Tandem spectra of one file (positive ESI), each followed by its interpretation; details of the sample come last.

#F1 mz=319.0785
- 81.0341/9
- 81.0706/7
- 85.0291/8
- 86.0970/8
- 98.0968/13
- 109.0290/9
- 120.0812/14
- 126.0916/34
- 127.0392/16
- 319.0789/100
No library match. Candidate ion formulas, none certain: C12H19N2O4S2+ (score 0.15, explains 100%). Fragments with one fitting formula: 127.0392 C6H7O3+, 126.0916 C7H12NO+, 98.0968 C6H12N+. RT 9.6 min.

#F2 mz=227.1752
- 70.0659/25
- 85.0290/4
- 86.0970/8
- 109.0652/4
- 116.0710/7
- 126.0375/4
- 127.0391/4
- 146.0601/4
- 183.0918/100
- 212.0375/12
Main product ions: 116.0710 C5H10NO2+, 86.0970 C5H12N+, 70.0659 C4H8N+. Ion formula probably C12H23N2O2+. Much of the strong signal is not assigned to this ion. RT 9.3 min.

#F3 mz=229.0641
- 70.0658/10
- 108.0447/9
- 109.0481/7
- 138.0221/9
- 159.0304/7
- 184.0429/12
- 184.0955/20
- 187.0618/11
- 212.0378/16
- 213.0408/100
Composition C9H13N2O3S+; not identified further. A better scan would help confirm this. Much of the strong signal is not assigned to this ion. RT 9.2 min.

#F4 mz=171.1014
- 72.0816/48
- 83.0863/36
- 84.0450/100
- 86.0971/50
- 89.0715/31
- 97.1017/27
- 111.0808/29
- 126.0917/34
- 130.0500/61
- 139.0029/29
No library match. No formula scored well. Mass differences fit C2H4O2 to 111.0808, C2H2O3 to 97.1017. Fragments with one fitting formula: 126.0917 C7H12NO+, 111.0808 C7H11O+, 83.0863 C6H11+. RT 9.2 min.

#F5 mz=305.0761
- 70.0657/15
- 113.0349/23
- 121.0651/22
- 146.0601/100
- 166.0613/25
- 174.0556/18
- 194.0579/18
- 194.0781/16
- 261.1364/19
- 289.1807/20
Ion formula probably C14H13N2O6+. A better scan would help confirm this. Confidence 0.68. RT 9.3 min.
Candidates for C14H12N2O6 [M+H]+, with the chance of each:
0.24 2-(2-oxo-1,2-dihydroquinoline-4-carboxamido)succinic acid, O=C(O)CC(NC(=O)c1cc(O)nc2ccccc12)C(=O)O
0.07 O=C(O)C=CC(=O)Nc1cccc(NC(=O)C=CC(=O)O)c1
0.69 other

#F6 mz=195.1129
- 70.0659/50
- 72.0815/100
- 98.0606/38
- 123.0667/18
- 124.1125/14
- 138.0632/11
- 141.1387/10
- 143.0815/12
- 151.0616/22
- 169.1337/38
Fragments: 98.0606 C5H8NO+, 72.0815 C4H10N+, 70.0659 C4H8N+. C10H15N2O2+; most likely C10H14N2O2 as [M+H]+. No structure assigned. Confidence 0.80. RT 8.9 min.

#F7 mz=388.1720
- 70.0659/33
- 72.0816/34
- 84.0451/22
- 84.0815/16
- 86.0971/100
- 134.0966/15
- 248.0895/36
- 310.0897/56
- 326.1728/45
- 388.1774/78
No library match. No formula scored well. Fragments with one fitting formula: 86.0971 C5H12N+, 84.0815 C5H10N+, 84.0451 C4H6NO+. RT 8.9 min.

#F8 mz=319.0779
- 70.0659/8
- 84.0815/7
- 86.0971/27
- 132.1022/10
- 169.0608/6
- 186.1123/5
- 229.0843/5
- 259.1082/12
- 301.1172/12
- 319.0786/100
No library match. No formula scored well. Fragments with one fitting formula: 86.0971 C5H12N+, 84.0815 C5H10N+, 70.0659 C4H8N+. RT 8.6 min.

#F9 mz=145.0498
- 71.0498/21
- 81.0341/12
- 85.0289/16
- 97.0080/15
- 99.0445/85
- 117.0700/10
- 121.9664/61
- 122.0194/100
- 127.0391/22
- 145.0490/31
Composition C6H9O4+; not identified further. A better scan would help confirm this. RT 9.1 min.

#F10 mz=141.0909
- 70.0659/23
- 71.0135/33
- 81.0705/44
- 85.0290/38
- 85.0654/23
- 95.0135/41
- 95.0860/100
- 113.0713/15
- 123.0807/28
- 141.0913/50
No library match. No formula scored well. Mass differences fit H2O to 123.0807, CH2O2 to 95.0860, C4H8 to 85.0290, C2H4O2 to 81.0705. Fragments with one fitting formula: 95.0860 C7H11+, 85.0290 C4H5O2+, 81.0705 C6H9+. RT 9.4 min.

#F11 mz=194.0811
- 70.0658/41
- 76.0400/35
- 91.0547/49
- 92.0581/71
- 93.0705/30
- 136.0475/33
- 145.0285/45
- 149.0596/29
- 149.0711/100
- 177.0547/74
Fragment formulas: 177.0547 C10H9O3+, 145.0285 C9H5O2+, 93.0705 C7H9+, 91.0547 C7H7+, 76.0400 C2H6NO2+, 70.0658 C4H8N+. C10H12NO3+; most likely C10H11NO3 as [M+H]+. No structure assigned. Confidence 0.75. RT 9.1 min.

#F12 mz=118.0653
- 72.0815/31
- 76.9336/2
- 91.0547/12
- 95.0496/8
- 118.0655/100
Ion formula probably C8H8N+. RT 9.3 min.

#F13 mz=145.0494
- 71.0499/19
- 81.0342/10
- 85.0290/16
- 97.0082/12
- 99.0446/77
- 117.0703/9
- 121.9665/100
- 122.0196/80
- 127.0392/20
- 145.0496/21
Fragment formulas: 127.0392 C6H7O3+, 99.0446 C5H7O2+, 85.0290 C4H5O2+, 71.0499 C4H7O+. Composition C6H9O4+; not identified further. Much of the strong signal is not assigned to this ion. RT 9.6 min.

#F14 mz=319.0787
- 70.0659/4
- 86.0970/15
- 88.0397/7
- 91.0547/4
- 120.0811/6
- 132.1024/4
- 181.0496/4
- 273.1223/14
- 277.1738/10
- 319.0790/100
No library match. No formula scored well. Fragments with one fitting formula: 91.0547 C7H7+, 88.0397 C3H6NO2+, 86.0970 C5H12N+. RT 9.1 min.

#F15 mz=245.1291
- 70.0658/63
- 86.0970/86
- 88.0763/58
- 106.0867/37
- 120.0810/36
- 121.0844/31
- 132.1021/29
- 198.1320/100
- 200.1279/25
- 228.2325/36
Ion formula probably C14H17N2O2+. A better scan would help confirm this. Confidence 0.83. RT 9.0 min.
Candidates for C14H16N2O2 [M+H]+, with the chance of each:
0.24 cyclo(L-Phe-D-Pro), O=C1NC(Cc2ccccc2)C(=O)N2CCCC12
0.76 other

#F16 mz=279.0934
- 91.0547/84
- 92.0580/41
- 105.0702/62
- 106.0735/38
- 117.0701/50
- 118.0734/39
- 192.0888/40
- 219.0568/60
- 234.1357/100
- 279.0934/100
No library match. No formula scored well. RT 9.0 min.

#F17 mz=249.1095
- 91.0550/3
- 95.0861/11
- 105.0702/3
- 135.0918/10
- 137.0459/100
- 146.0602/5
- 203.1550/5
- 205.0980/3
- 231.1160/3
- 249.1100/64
Ion formula probably C12H18NaO4+. This ion alone may not settle the call. RT 8.6 min.

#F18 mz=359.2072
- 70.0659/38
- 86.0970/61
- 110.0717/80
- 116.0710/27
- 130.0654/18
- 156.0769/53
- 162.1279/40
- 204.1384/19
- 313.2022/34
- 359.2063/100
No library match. Candidate ion formulas, none certain: C19H27N4O3+ (score 0.80, explains 90%). Top candidate: [M+H]+ of C19H26N4O3. Under C19H27N4O3+: fragment formulas: 162.1279 C11H16N+, 156.0769 C6H10N3O2+, 110.0717 C5H8N3+, 86.0970 C5H12N+. Mass differences fit CH2O2 to 313.2022. RT 8.7 min.

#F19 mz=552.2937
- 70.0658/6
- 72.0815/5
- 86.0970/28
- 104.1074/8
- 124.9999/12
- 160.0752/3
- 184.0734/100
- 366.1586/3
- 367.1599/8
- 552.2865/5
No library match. No formula scored well. Fragments with one fitting formula: 104.1074 C5H14NO+, 86.0970 C5H12N+, 70.0658 C4H8N+. RT 9.4 min.

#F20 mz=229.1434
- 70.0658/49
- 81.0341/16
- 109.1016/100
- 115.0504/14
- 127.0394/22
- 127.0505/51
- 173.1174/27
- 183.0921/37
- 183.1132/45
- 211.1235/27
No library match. No formula scored well. Fragments with one fitting formula: 173.1174 C9H17O3+, 109.1016 C8H13+, 70.0658 C4H8N+. RT 9.6 min.

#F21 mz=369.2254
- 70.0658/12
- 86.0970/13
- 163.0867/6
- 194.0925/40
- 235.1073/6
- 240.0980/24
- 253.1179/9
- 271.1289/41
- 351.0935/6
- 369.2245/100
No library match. No formula scored well. Fragments with one fitting formula: 86.0970 C5H12N+, 70.0658 C4H8N+. RT 9.1 min.

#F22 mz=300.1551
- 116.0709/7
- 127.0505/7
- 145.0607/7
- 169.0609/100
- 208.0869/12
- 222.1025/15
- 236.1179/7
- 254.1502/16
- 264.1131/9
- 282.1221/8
Fragment formulas: 254.1502 C12H20N3O3+, 169.0609 C7H9N2O3+, 145.0607 C5H9N2O3+, 127.0505 C5H7N2O2+, 116.0709 C5H10NO2+. C13H22N3O5+; most likely C13H21N3O5 as [M+H]+. No structure assigned. Confidence 0.78. RT 8.9 min.

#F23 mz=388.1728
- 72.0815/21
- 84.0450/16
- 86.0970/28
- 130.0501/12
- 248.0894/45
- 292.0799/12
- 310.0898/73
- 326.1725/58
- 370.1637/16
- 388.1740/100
Peaks explained: 326.1725 C18H25NNaO3+, 248.0894 C11H15NNaO4+. Ion formula probably C19H27NNaO6+. Confidence 0.67. RT 9.4 min.
Candidates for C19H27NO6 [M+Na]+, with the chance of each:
0.13 Harzianic acid, CCCC=CC=CC(O)=C1C(=O)C(CC(O)(C(=O)O)C(C)C)N(C)C1=O
0.04 CCCC=CC=CC(O)=C1C(=O)NC(CC(O)(C(=O)O)C(C)CC)C1=O (in silico)
0.83 other

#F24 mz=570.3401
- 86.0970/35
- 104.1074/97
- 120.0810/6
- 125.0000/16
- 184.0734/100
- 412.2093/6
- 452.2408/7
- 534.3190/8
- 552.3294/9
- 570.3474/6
Fragments: 184.0734 C5H15NO4P+, 104.1074 C5H14NO+. Tentatively the lipid LPC 18:1;O3 (C26H52NO10P, [M+H]+). Confidence 0.95. RT 9.0 min.

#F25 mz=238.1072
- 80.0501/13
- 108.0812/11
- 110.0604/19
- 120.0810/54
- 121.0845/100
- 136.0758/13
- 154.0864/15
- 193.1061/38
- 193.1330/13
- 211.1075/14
Fragments: 154.0864 C8H12NO2+, 136.0758 C8H10NO+, 120.0810 C8H10N+, 110.0604 C6H8NO+, 108.0812 C7H10N+, 80.0501 C5H6N+. C12H16NO4+; most likely C12H15NO4 as [M+H]+. No structure assigned. RT 9.6 min.

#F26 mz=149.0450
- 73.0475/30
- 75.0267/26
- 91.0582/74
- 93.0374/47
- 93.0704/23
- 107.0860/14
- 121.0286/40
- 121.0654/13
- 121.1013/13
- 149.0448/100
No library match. No formula scored well. RT 9.0 min.

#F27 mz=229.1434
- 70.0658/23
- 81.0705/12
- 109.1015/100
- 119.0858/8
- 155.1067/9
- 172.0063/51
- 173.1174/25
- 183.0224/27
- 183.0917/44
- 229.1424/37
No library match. No formula scored well. Fragments with one fitting formula: 173.1174 C9H17O3+, 109.1015 C8H13+, 70.0658 C4H8N+. RT 9.1 min.

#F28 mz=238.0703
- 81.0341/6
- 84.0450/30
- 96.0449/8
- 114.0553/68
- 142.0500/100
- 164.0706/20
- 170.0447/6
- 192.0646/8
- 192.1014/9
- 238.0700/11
Main product ions: 142.0500 C6H8NO3+, 114.0553 C5H8NO2+, 84.0450 C4H6NO+. Tentatively O=C(CN1C(=O)CCC1C(=O)O)c1ccco1 (C11H11NO5, [M+H]+). Confidence 0.68. RT 8.8 min.
Candidates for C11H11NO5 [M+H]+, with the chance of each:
0.68 O=C(CN1C(=O)CCC1C(=O)O)c1ccco1
0.32 other

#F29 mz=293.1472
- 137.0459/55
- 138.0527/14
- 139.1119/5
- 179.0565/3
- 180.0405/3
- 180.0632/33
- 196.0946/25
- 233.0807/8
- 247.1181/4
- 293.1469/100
Fragments: 196.0946 C8H15NNaO3+, 180.0632 C7H11NNaO3+, 139.1119 C9H15O+, 138.0527 C5H9NNaO2+. Ion formula probably C13H22N2NaO4+. Likely class: Carboxylic acids and derivatives. Confidence 0.55. RT 8.9 min.
Candidates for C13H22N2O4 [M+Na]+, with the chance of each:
0.14 CC(=O)NC(CC(C)C)C(=O)N1CCCC1C(=O)O
0.86 other

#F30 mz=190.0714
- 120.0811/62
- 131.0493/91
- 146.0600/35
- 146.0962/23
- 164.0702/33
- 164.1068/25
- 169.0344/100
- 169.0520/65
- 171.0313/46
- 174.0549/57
Reads as siloxane background ion. A better scan would help confirm this. Confidence 0.93. RT 9.0 min.

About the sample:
MS platform: Q Exactive
Extract: PBS
Medium: SY
Run type: medium control
Dataset: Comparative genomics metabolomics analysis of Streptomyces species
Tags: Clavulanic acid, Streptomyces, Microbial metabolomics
